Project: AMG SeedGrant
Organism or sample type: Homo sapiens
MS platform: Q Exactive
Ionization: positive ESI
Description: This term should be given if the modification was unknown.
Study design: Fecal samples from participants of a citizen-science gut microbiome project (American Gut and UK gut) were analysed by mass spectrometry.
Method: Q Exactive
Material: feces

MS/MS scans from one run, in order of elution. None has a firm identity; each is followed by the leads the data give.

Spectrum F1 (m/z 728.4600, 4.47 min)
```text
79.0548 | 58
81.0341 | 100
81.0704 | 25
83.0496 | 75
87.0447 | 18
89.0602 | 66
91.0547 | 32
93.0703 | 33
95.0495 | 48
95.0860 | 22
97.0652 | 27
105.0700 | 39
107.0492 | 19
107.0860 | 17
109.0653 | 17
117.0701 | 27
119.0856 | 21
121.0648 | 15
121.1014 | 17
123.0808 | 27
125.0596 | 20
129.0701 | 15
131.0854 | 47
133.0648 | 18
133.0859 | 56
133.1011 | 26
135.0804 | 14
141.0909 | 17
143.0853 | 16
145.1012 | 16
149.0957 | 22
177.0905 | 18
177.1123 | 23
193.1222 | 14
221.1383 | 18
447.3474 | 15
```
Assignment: Fragments with one fitting formula: 145.1012 C11H13+, 143.0853 C11H11+, 141.0909 C8H13O2+, 135.0804 C9H11O+, 131.0854 C10H11+, 129.0701 C10H9+, 125.0596 C7H9O2+, 123.0808 C8H11O+, 121.1014 C9H13+, 121.0648 C8H9O+, 119.0856 C9H11+, 117.0701 C9H9+, 109.0653 C7H9O+, 107.0860 C8H11+, 107.0492 C7H7O+, 105.0700 C8H9+, 97.0652 C6H9O+, 95.0860 C7H11+, 95.0495 C6H7O+, 93.0703 C7H9+, 91.0547 C7H7+, 89.0602 C4H9O2+, 87.0447 C4H7O2+, 83.0496 C5H7O+, 81.0704 C6H9+, 81.0341 C5H5O+, 79.0548 C6H7+. Possible markers: 91.0547 (benzyl or tropylium), 89.0602 (polyethylene glycol unit). Formula: undetermined. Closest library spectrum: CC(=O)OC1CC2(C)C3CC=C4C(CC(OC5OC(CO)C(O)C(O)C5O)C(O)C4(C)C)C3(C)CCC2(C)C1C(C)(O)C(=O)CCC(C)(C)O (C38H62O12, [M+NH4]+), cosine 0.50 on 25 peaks; too weak to name it.

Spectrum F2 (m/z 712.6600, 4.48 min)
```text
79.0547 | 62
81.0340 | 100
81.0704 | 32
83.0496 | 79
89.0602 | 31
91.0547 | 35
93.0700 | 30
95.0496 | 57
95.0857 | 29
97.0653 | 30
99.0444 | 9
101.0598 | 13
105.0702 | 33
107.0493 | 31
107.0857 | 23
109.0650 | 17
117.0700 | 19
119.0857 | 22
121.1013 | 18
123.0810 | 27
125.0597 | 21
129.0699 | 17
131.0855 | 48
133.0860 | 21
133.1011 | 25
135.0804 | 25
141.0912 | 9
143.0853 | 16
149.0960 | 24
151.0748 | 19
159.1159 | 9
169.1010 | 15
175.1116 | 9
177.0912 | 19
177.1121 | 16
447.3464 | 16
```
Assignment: Fragments with one fitting formula: 169.1010 C13H13+, 149.0960 C10H13O+, 143.0853 C11H11+, 141.0912 C8H13O2+, 135.0804 C9H11O+, 131.0855 C10H11+, 129.0699 C10H9+, 125.0597 C7H9O2+, 123.0810 C8H11O+, 121.1013 C9H13+, 119.0857 C9H11+, 117.0700 C9H9+, 109.0650 C7H9O+, 107.0857 C8H11+, 107.0493 C7H7O+, 105.0702 C8H9+, 101.0598 C5H9O2+, 99.0444 C5H7O2+, 97.0653 C6H9O+, 95.0857 C7H11+, 95.0496 C6H7O+, 93.0700 C7H9+, 91.0547 C7H7+, 89.0602 C4H9O2+, 83.0496 C5H7O+, 81.0704 C6H9+, 81.0340 C5H5O+, 79.0547 C6H7+. Possible markers: 91.0547 (benzyl or tropylium), 89.0602 (polyethylene glycol unit). Formula: undetermined. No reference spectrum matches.

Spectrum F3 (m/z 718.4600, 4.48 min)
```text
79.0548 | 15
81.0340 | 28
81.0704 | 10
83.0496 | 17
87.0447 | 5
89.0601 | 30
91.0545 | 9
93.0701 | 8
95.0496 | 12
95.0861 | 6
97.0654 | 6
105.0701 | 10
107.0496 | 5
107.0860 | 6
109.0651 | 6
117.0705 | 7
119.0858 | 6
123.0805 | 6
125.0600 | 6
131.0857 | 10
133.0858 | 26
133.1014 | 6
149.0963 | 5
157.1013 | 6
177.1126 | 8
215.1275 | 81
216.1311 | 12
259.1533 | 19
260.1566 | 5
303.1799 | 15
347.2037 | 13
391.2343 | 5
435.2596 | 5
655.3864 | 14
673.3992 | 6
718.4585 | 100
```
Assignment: Fragments with one fitting formula: 157.1013 C12H13+, 149.0963 C10H13O+, 131.0857 C10H11+, 125.0600 C7H9O2+, 123.0805 C8H11O+, 119.0858 C9H11+, 117.0705 C9H9+, 109.0651 C7H9O+, 107.0860 C8H11+, 107.0496 C7H7O+, 105.0701 C8H9+, 97.0654 C6H9O+, 95.0861 C7H11+, 95.0496 C6H7O+, 93.0701 C7H9+, 91.0545 C7H7+, 89.0601 C4H9O2+, 87.0447 C4H7O2+, 83.0496 C5H7O+, 81.0704 C6H9+, 81.0340 C5H5O+, 79.0548 C6H7+. Possible markers: 89.0601 (polyethylene glycol unit). Formula: undetermined. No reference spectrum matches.

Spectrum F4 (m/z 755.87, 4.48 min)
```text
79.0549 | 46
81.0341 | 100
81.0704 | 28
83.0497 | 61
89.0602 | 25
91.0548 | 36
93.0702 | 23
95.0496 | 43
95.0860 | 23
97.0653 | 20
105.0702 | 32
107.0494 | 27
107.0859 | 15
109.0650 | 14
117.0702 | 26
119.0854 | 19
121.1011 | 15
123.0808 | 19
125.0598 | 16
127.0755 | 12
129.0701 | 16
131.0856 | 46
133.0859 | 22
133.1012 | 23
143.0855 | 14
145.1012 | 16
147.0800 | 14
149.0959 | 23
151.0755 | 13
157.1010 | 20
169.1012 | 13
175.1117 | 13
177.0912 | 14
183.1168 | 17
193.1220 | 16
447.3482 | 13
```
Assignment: Fragments with one fitting formula: 169.1012 C13H13+, 157.1010 C12H13+, 149.0959 C10H13O+, 145.1012 C11H13+, 143.0855 C11H11+, 131.0856 C10H11+, 129.0701 C10H9+, 127.0755 C7H11O2+, 125.0598 C7H9O2+, 123.0808 C8H11O+, 121.1011 C9H13+, 119.0854 C9H11+, 117.0702 C9H9+, 109.0650 C7H9O+, 107.0859 C8H11+, 107.0494 C7H7O+, 105.0702 C8H9+, 97.0653 C6H9O+, 95.0860 C7H11+, 95.0496 C6H7O+, 93.0702 C7H9+, 91.0548 C7H7+, 89.0602 C4H9O2+, 83.0497 C5H7O+, 81.0704 C6H9+, 81.0341 C5H5O+, 79.0549 C6H7+. Possible markers: 91.0548 (benzyl or tropylium), 89.0602 (polyethylene glycol unit). Formula: undetermined. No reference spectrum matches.

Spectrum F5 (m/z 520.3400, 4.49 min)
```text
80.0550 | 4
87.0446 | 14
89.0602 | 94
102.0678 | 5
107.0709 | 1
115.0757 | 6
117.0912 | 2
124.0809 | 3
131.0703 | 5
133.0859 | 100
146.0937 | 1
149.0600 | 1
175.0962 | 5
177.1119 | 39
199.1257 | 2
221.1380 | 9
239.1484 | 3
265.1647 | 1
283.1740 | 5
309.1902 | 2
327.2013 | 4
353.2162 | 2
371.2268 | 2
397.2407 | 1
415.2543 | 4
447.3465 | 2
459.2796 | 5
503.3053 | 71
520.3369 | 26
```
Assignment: Fragments with one fitting formula: 131.0703 C6H11O3+, 115.0757 C6H11O2+, 89.0602 C4H9O2+, 87.0446 C4H7O2+. Possible markers: 89.0602 (polyethylene glycol unit). Formula: undetermined. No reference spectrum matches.

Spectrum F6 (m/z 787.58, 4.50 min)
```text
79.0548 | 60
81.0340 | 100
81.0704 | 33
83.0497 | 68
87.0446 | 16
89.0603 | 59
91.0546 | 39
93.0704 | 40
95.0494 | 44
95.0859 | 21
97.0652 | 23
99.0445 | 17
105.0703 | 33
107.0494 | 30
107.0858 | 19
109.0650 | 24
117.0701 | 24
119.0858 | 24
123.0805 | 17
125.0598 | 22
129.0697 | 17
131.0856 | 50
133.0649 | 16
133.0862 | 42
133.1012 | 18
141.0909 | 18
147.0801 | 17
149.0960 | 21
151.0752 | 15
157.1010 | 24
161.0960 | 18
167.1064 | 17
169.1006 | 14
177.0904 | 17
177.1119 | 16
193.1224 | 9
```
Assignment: Fragments with one fitting formula: 169.1006 C13H13+, 157.1010 C12H13+, 149.0960 C10H13O+, 141.0909 C8H13O2+, 131.0856 C10H11+, 129.0697 C10H9+, 125.0598 C7H9O2+, 123.0805 C8H11O+, 119.0858 C9H11+, 117.0701 C9H9+, 109.0650 C7H9O+, 107.0858 C8H11+, 107.0494 C7H7O+, 105.0703 C8H9+, 99.0445 C5H7O2+, 97.0652 C6H9O+, 95.0859 C7H11+, 95.0494 C6H7O+, 93.0704 C7H9+, 91.0546 C7H7+, 89.0603 C4H9O2+, 87.0446 C4H7O2+, 83.0497 C5H7O+, 81.0704 C6H9+, 81.0340 C5H5O+, 79.0548 C6H7+. Possible markers: 91.0546 (benzyl or tropylium), 89.0603 (polyethylene glycol unit). Formula: undetermined. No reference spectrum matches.

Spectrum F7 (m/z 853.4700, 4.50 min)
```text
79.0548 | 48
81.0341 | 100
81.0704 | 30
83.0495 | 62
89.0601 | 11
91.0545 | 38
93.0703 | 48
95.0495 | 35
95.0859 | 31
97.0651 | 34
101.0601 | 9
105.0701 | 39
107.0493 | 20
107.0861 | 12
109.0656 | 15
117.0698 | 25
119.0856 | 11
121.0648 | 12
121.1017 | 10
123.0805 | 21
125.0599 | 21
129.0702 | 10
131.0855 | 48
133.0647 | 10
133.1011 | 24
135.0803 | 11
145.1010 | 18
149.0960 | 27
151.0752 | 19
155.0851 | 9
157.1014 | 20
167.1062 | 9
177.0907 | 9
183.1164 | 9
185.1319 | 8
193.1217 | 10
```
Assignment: Fragments with one fitting formula: 157.1014 C12H13+, 155.0851 C12H11+, 149.0960 C10H13O+, 145.1010 C11H13+, 135.0803 C9H11O+, 131.0855 C10H11+, 129.0702 C10H9+, 125.0599 C7H9O2+, 123.0805 C8H11O+, 121.1017 C9H13+, 121.0648 C8H9O+, 119.0856 C9H11+, 117.0698 C9H9+, 107.0861 C8H11+, 107.0493 C7H7O+, 105.0701 C8H9+, 101.0601 C5H9O2+, 97.0651 C6H9O+, 95.0859 C7H11+, 95.0495 C6H7O+, 93.0703 C7H9+, 91.0545 C7H7+, 89.0601 C4H9O2+, 83.0495 C5H7O+, 81.0704 C6H9+, 81.0341 C5H5O+, 79.0548 C6H7+. Possible markers: 91.0545 (benzyl or tropylium). Formula: undetermined. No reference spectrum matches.

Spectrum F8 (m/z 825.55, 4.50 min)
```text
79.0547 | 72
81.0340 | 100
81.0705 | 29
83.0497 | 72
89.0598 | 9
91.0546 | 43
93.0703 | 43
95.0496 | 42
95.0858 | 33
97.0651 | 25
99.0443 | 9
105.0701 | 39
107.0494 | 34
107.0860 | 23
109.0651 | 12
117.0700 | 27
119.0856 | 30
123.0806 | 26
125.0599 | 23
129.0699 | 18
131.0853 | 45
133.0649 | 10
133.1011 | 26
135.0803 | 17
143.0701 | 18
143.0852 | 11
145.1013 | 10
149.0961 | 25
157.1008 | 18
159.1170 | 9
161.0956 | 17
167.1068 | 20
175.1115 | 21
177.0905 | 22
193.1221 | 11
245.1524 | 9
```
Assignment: Fragments with one fitting formula: 159.1170 C12H15+, 157.1008 C12H13+, 149.0961 C10H13O+, 145.1013 C11H13+, 143.0852 C11H11+, 143.0701 C7H11O3+, 135.0803 C9H11O+, 131.0853 C10H11+, 129.0699 C10H9+, 125.0599 C7H9O2+, 123.0806 C8H11O+, 119.0856 C9H11+, 117.0700 C9H9+, 109.0651 C7H9O+, 107.0860 C8H11+, 107.0494 C7H7O+, 105.0701 C8H9+, 99.0443 C5H7O2+, 97.0651 C6H9O+, 95.0858 C7H11+, 95.0496 C6H7O+, 93.0703 C7H9+, 91.0546 C7H7+, 89.0598 C4H9O2+, 83.0497 C5H7O+, 81.0705 C6H9+, 81.0340 C5H5O+, 79.0547 C6H7+. Possible markers: 91.0546 (benzyl or tropylium). Formula: undetermined. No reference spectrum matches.
